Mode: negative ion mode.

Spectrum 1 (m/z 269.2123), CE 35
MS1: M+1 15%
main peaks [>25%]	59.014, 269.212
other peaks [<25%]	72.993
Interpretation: Likely formula C16H30O3 ([M-H]-, ion C16H29O3-). Estimated probability 0.75. RT 66 s.
Peak formulas, by exact mass: m/z 59.014 C2H3O2-; m/z 72.993 C2HO3-; m/z 269.212 precursor

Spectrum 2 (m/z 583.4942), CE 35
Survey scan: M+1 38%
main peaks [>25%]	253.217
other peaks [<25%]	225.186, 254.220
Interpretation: Likely formula C34H66O4 ([M+HCOO]-, ion C35H67O6-). This ion alone may not settle the call. Estimated probability 0.75. RT 67 s.
Peak formulas, by exact mass: m/z 225.186 C14H25O2-; m/z 253.217 C16H29O2-

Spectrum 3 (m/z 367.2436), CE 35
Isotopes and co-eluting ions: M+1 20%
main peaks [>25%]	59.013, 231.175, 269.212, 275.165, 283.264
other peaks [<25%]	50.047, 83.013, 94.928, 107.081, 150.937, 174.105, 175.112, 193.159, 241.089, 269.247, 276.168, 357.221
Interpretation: Unknown. RT 67 s.

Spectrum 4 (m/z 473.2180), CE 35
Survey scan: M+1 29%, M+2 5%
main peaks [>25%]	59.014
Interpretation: Best ion formula, uncertain: C26H33O8-. This scan alone may not settle the call. Estimated probability 0.88. RT 67 s.
Peak formulas, by exact mass: m/z 59.014 C2H3O2-

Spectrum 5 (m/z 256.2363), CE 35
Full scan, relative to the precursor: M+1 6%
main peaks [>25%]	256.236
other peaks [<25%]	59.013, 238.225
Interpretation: Ion formula C16H31O2-; adduct and structure open. What was isolated is the M+1 isotope of that ion. RT 67 s.

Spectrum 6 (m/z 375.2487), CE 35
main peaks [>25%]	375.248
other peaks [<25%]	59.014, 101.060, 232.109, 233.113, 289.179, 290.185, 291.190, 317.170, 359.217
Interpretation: Best ion formula, uncertain: C21H32N3O3-. What was isolated is the M+1 isotope of that ion. The spectrum may be mixed. RT 67 s.

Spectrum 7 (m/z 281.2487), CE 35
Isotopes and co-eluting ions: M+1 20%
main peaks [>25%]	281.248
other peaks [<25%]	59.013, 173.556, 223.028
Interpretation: Best ion formula, uncertain: C18H33O2-. RT 68 s.

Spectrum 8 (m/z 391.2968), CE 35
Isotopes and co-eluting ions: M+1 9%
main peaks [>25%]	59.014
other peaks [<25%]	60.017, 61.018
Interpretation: Best ion formula, uncertain: C21H41O6-. What was isolated is the M+2 isotope of that ion. Estimated probability 0.57. RT 68 s.

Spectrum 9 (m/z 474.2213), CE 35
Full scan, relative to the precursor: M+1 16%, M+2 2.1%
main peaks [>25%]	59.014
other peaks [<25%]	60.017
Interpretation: Best ion formula, uncertain: C26H33O8-. What was isolated is the M+1 isotope of that ion. Estimated probability 0.88. RT 68 s.

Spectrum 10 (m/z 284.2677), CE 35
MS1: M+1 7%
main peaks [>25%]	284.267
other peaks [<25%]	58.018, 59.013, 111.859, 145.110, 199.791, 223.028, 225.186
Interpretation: Best ion formula, uncertain: C18H35O2-. What was isolated is the M+1 isotope of that ion. RT 68 s.

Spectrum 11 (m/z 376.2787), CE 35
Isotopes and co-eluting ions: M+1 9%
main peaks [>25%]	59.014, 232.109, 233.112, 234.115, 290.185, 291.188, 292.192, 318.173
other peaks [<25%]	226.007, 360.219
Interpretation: Best ion formula, uncertain: C20H39O6-. What was isolated is the M+1 isotope of that ion. RT 68 s.

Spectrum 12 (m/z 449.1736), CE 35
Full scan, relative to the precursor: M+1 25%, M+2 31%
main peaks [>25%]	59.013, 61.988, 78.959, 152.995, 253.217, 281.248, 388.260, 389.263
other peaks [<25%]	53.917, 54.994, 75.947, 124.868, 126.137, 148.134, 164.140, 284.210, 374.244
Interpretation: No confident match or formula. RT 69 s.

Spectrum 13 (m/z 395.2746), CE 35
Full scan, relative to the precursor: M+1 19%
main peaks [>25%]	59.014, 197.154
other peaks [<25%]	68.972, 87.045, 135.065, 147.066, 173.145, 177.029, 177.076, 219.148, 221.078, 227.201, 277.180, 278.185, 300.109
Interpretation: Not annotated. RT 69 s.

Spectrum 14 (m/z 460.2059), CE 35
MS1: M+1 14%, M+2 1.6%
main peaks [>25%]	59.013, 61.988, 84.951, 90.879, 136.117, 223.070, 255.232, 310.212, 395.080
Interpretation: Best ion formula, uncertain: C25H31O8-. What was isolated is the M+1 isotope of that ion. RT 69 s.

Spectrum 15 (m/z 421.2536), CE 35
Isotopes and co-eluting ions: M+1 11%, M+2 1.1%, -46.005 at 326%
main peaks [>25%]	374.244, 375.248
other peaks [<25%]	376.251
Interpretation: Best ion formula, uncertain: C22H34N3O5-. What was isolated is the M+1 isotope of that ion. RT 69 s.

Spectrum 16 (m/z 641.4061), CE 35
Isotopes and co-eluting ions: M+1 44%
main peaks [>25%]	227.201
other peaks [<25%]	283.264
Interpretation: Ranked ion formulas (unconfirmed): C38H57O8- (79% of fragment height). If right, neutral C38H58O8, [M-H]-. Assuming C38H57O8-: fragments: 283.264 C18H35O2-, 227.201 C14H27O2-. RT 70 s.

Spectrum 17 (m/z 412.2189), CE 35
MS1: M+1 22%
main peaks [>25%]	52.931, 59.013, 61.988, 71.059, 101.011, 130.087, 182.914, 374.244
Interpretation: Best ion formula, uncertain: C21H33ClN3O3-. What was isolated is the M+2 isotope of that ion. Estimated probability 0.75. RT 70 s.

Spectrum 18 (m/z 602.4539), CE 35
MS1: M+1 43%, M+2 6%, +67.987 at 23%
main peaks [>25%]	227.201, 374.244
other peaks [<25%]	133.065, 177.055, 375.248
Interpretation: Ranked ion formulas (unconfirmed): C35H60N3O5- (89% of fragment height). If right, neutral C35H61N3O5, [M-H]-. Assuming C35H60N3O5-: main product ions: 374.244 C21H32N3O3-, 227.201 C14H27O2-, 177.055 C10H9O3-. RT 70 s.

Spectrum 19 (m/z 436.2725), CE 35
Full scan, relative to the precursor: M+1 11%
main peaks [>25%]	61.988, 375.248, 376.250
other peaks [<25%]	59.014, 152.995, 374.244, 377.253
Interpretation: Best ion formula, uncertain: C23H36N3O5-. What was isolated is the M+2 isotope of that ion. RT 70 s.

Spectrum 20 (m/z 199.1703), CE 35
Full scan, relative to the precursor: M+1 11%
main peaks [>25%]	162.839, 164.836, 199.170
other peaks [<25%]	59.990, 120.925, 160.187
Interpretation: Best ion formula, uncertain: C12H23O2-. Some main peaks are unassigned, so the spectrum may be mixed. RT 70 s.

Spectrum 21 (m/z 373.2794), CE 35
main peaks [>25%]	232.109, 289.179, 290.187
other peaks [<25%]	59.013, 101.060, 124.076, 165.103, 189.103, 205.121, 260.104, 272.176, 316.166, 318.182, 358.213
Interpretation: Best ion formula, uncertain: C20H38NO5-. What was isolated is the M+1 isotope of that ion. RT 70 s.

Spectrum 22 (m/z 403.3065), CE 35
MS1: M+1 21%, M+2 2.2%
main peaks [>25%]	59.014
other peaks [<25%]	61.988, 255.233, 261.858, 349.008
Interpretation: Best ion formula, uncertain: C22H43O6-. Estimated probability 0.54. RT 71 s.
Peak formulas, by exact mass: m/z 59.014 C2H3O2-; m/z 255.233 C16H31O2-

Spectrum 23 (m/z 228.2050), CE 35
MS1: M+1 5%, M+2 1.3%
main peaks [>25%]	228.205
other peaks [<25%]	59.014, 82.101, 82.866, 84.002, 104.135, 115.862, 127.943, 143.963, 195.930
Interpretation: Ion formula C14H27O2-; adduct and structure open. What was isolated is the M+1 isotope of that ion. RT 72 s.

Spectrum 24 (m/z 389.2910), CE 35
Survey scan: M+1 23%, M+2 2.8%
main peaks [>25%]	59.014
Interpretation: Ion formula C21H41O6-; adduct and structure open. This scan alone may not settle the call. Estimated probability 0.96. RT 72 s.
Peak formulas, by exact mass: m/z 59.014 C2H3O2-

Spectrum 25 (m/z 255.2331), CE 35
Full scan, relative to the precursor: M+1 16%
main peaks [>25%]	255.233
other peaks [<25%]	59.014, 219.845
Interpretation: Ion formula C16H31O2-; adduct and structure open. Possibly formed in the source. Estimated probability 1.00. RT 73 s.
Peak formulas, by exact mass: m/z 59.014 C2H3O2-; m/z 255.233 precursor

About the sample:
Organism or sample type: Vibrio cholerae
Acquired on: Thermo Fusion Orbitrap
Strain: N16961 background
Method: hilic neg
Material: bacterial cells
Title: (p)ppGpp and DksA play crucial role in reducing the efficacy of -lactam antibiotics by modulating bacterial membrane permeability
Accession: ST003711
